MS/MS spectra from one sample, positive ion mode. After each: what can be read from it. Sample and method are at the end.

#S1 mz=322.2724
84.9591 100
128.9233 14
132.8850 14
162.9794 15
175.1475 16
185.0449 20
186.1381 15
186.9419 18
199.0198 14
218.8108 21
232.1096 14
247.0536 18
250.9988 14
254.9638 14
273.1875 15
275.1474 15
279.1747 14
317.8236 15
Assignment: Ion formula C18H37NNaO2+; adduct and structure open. Another ion of the same compound would help confirm this. Much of the strong signal is not assigned to this ion. Elutes at 343 s.

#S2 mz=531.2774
86.0601 54 C4H8NO+
127.0877 23 C6H11N2O+
130.0509 25 C5H8NO3+
143.0821 27 C6H11N2O2+
148.0600 47 C5H10NO4+
155.0806 38 C5H9N5O+•
159.0779 25
170.0448 22 C7H8NO4+
171.0775 100 C7H11N2O3+
173.0930 27 C7H13N2O3+
191.1036 22
205.0825 22
226.1199 22 C10H16N3O3+
230.1144 23 C9H16N3O4+
268.1306 47 C12H18N3O4+
272.1263 44
343.1639 52 C19H23N2O4+ (C3H16N4O5 lost)
361.1716 80 C14H25N4O7+ (C8H14N2O2 lost)
Assignment: C22H39N6O9+; most likely C22H38N6O9 as [M+H]+. No structure assigned. Class: Carboxylic acids and derivatives. This scan alone may not settle the call. Confidence 0.90. Elutes at 138 s.

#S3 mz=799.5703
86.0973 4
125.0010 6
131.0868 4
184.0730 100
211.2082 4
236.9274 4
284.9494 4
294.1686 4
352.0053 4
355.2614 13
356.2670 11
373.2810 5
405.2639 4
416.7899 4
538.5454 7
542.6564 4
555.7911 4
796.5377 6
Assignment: Tentatively the lipid PC 36:4;O (C44H80NO9P, [M+H]+). What was isolated is the M+1 isotope of that ion. Confidence 0.52. Elutes at 390 s.

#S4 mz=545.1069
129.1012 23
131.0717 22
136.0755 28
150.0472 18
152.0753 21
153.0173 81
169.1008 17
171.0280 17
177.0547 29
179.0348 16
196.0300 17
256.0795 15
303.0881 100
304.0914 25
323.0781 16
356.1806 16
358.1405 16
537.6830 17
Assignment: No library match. Formula: undetermined. Fragments with one fitting formula: 169.1008 C13H13+. Elutes at 167 s.

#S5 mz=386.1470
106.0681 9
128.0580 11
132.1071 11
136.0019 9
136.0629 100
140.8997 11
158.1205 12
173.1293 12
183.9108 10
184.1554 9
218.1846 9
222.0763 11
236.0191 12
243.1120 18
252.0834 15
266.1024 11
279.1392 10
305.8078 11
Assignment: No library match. Formula: undetermined. Elutes at 175 s.

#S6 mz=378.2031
84.0454 4
84.0799 13 C5H10N+
86.0961 10 C5H12N+
110.0712 14 C5H8N3+
111.0757 4
116.0709 32 C5H10NO2+
119.0475 3
120.0819 7 C8H10N+
129.1027 4
136.0760 100 C8H10NO+
137.0788 8
167.0807 3
176.0798 4
215.1375 5
221.1024 22
235.1447 17 C13H19N2O2+ (C6H9NO3 lost)
238.1259 3
249.0992 8
Assignment: [M+H]+ of C19H27N3O5; a weak lead is Tyr-Val-Pro, CC(C)C(NC(=O)C(N)Cc1ccc(O)cc1)C(=O)N1CCCC1C(=O)O or something close to it. Class: Carboxylic acids and derivatives. Confidence 0.51. Elutes at 141 s.
Chance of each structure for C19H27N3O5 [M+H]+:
Tyr-Val-Pro, CC(C)C(NC(=O)C(N)Cc1ccc(O)cc1)C(=O)N1CCCC1C(=O)O (0.51)
Val-Tyr-Pro, CC(C)C(N)C(=O)NC(Cc1ccc(O)cc1)C(=O)N1CCCC1C(=O)O (0.12)
none of these (0.37)

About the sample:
Species: Bacteroides vulgatus
Acquired on: maXis
Sample metadata: time: 72 h anaerobic incubation; extract: methanol; strain: Bacteroides vulgatus CL09T03C04; method: polar C18 reverse phase, positive ESI, maXis Q-ToF; material: bacterial culture; medium: fecal culture medium with bile salts
Dataset: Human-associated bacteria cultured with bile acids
